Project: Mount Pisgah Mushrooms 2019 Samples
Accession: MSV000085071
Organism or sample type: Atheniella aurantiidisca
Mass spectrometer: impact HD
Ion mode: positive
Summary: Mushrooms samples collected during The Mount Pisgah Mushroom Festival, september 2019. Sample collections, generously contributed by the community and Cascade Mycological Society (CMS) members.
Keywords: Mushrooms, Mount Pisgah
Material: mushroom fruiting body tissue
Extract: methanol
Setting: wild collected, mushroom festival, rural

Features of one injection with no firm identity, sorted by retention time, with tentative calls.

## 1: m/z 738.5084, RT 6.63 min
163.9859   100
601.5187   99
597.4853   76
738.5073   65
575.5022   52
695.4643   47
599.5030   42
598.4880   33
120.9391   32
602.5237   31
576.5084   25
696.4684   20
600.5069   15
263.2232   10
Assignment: Neutral losses: C2H8NO4P to 597.4853. Tentative composition C41H73NO8P+. This ion alone may not settle the call.

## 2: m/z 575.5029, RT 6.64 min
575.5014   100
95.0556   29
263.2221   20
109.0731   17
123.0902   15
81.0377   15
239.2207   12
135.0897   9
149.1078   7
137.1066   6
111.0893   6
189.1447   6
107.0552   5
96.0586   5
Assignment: Fragments with one fitting formula: 149.1078 C9H13N2+, 137.1066 C8H13N2+. No confident formula. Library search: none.

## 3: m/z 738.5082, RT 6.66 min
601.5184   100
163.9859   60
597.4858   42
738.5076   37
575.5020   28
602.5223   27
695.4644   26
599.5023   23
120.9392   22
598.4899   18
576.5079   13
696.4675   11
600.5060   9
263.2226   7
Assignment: Neutral losses: C2H8NO4P to 597.4858. A weak lead: PA 36:4, C39H69O8P, [M+CH3CN+H]+. This ion alone may not settle the call.

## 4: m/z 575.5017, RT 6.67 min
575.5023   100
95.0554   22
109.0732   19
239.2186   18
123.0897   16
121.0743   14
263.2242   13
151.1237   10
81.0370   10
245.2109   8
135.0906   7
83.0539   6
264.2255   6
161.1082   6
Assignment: Fragments with one fitting formula: 151.1237 C9H15N2+. No confident formula. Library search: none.

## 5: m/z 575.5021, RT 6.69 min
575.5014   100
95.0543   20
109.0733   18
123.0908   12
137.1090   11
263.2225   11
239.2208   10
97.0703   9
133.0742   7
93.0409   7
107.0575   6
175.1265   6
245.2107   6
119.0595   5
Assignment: Fragments with one fitting formula: 119.0595 C7H7N2+. No confident formula. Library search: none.

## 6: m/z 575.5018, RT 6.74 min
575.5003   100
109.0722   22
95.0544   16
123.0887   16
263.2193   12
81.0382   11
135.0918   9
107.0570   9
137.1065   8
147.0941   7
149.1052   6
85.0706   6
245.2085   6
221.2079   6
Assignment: Fragments with one fitting formula: 137.1065 C8H13N2+, 135.0918 C8H11N2+. No confident formula. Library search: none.

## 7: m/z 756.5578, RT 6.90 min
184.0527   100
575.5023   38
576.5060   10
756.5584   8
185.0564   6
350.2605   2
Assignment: Formula candidates: C42H79NO8P+ (85% of fragment height). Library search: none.

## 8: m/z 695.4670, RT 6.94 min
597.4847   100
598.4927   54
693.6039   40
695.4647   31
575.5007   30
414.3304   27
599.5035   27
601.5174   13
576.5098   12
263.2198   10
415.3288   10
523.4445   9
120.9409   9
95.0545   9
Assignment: Likely the lipid PA 34:2 (C37H69O8P, [M+Na]+). This ion alone may not settle the call.

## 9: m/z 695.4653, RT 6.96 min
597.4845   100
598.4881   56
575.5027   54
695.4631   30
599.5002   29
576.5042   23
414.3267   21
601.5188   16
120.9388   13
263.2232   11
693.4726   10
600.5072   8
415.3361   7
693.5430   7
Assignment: Neutral losses: H3PO4 to 597.4845. Likely the lipid PA 36:5 (C39H67O8P, [M+H]+). A better scan would help confirm this.

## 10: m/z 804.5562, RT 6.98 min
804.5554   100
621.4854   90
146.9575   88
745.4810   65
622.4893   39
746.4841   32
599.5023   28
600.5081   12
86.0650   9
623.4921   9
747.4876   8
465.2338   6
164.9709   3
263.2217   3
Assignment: Neutral losses: C3H9N to 745.4810. A weak lead: PC 36:4, C44H80NO8P, [M+Na]+. A better scan would help confirm this.

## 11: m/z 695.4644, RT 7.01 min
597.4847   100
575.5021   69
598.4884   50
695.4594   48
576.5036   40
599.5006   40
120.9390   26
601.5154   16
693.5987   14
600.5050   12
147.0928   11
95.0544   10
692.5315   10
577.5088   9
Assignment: Neutral losses: H3PO4 to 597.4847. Likely the lipid PA 34:2 (C37H69O8P, [M+Na]+). A better scan would help confirm this.

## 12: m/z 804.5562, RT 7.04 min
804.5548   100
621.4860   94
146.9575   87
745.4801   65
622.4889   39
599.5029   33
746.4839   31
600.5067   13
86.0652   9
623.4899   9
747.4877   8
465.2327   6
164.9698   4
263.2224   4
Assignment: Neutral losses: C3H9N to 745.4801. A weak lead: PC 36:4, C44H80NO8P, [M+Na]+. A better scan would help confirm this.

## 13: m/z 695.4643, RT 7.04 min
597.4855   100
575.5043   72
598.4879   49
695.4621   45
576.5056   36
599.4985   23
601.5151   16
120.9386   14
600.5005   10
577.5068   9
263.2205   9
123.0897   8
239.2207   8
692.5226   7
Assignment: Neutral losses: H3PO4 to 597.4855. Fragment formulas: 599.4985 C37H68NaO4+, 597.4855 C37H66NaO4+. Likely the lipid PA 34:2 (C37H69O8P, [M+Na]+).

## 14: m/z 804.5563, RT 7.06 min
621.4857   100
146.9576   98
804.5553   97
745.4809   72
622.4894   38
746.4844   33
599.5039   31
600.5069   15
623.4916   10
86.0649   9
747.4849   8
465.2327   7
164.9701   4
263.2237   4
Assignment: Neutral losses: C3H9N to 745.4809. A weak lead: PC 36:4, C44H80NO8P, [M+Na]+. A better scan would help confirm this.

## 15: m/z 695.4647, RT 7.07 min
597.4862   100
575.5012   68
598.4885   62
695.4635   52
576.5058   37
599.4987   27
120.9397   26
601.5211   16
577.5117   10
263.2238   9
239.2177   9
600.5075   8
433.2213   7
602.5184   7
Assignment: Neutral losses: H3PO4 to 597.4862. Assigned ions: 597.4862 C37H66NaO4+, 575.5012 C35H68NaO4+. Likely the lipid PA 34:2 (C37H69O8P, [M+Na]+).

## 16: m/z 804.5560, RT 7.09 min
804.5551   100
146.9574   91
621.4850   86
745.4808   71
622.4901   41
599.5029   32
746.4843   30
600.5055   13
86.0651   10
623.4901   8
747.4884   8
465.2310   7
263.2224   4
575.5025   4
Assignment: Neutral losses: C3H9N to 745.4808. Tentative composition C44H80NNaO8P+. A better scan would help confirm this.

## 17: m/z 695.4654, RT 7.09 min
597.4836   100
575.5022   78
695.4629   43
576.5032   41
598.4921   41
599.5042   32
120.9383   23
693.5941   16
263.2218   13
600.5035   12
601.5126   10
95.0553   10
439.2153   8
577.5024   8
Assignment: Fragments: 597.4836 C37H66NaO4+, 575.5022 C35H68NaO4+. Likely the lipid PA 34:2 (C37H69O8P, [M+Na]+).

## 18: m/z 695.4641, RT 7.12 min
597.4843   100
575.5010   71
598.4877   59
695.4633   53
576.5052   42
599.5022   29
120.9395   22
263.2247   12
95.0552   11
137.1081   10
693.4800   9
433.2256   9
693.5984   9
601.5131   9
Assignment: Neutral losses: H3PO4 to 597.4843. Fragment formulas: 597.4843 C37H66NaO4+, 575.5010 C35H68NaO4+. Likely the lipid PA 34:2 (C37H69O8P, [M+Na]+).

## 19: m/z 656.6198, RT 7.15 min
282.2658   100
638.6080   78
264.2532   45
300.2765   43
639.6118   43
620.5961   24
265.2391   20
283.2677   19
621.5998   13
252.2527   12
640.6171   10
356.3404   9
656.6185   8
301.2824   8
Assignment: Neutral losses: H2O to 638.6080, 2 H2O to 620.5961. Peaks explained: 638.6080 C40H80NO4+, 620.5961 C40H78NO3+. Tentative composition C40H82NO5+. Much of the strong signal is not assigned to this ion.

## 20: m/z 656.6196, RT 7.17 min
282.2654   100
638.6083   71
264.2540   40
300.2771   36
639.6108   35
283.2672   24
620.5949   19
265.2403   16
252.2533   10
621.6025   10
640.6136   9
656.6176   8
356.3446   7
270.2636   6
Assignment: Neutral losses: H2O to 638.6083, 2 H2O to 620.5949. Tentative composition C40H82NO5+. Much of the strong signal is not assigned to this ion.

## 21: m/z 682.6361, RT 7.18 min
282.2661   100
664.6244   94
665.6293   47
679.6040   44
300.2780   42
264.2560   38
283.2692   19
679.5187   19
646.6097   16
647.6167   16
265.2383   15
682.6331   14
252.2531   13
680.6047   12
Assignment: Neutral losses: H2O to 664.6244. Tentative composition C42H84NO5+. Much of the strong signal is not assigned to this ion.

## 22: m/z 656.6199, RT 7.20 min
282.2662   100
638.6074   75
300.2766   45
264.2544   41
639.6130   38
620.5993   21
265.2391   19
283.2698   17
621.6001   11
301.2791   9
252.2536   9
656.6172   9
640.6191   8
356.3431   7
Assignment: Neutral losses: H2O to 638.6074, 2 H2O to 620.5993. Fragment formulas: 638.6074 C40H80NO4+, 620.5993 C40H78NO3+. Tentative composition C40H82NO5+. Much of the strong signal is not assigned to this ion.

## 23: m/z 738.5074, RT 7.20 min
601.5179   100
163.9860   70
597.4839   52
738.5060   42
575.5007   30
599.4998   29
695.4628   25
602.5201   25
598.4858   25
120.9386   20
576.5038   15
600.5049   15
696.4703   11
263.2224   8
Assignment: Neutral losses: C2H8NO4P to 597.4839. C41H73NO8P+; most likely C41H72NO8P as [M+H]+. No structure assigned. A better scan would help confirm this.

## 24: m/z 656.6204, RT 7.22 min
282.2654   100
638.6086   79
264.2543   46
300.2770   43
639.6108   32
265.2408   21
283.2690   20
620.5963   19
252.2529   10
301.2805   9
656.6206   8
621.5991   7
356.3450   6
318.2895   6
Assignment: Neutral losses: H2O to 638.6086, 2 H2O to 620.5963. Peaks explained: 638.6086 C40H80NO4+, 620.5963 C40H78NO3+. Tentative composition C40H82NO5+. Much of the strong signal is not assigned to this ion.

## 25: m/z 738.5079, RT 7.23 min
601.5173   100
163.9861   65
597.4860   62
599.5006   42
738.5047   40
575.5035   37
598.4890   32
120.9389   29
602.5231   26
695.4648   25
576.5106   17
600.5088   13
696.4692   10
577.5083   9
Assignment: Neutral losses: C2H8NO4P to 597.4860. Tentative composition C41H73NO8P+. A better scan would help confirm this.

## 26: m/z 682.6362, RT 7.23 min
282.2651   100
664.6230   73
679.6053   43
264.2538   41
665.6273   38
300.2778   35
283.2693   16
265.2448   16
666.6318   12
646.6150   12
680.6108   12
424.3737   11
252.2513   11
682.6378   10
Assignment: Neutral losses: H2O to 664.6230, 2 H2O to 646.6150. Fragments: 664.6230 C42H82NO4+, 646.6150 C42H80NO3+. Tentative composition C42H84NO5+. Much of the strong signal is not assigned to this ion.

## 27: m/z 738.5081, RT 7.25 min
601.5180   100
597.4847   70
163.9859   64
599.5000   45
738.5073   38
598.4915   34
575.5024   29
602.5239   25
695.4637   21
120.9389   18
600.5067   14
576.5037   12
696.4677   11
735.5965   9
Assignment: Neutral losses: C2H8NO4P to 597.4847. Tentative composition C41H73NO8P+. A better scan would help confirm this.

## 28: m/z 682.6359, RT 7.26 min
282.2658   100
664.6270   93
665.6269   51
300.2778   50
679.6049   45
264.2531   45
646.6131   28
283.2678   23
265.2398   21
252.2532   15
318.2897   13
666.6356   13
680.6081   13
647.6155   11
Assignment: Neutral losses: 2 H2O to 646.6131. Main product ions: 664.6270 C42H82NO4+, 646.6131 C42H80NO3+. Tentative composition C42H84NO5+.

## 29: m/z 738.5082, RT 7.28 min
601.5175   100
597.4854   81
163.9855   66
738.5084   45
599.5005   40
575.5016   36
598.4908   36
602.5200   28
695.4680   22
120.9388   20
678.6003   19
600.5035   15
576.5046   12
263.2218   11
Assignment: Neutral losses: C2H8NO4P to 597.4854. Tentative composition C41H73NO8P+. A better scan would help confirm this.
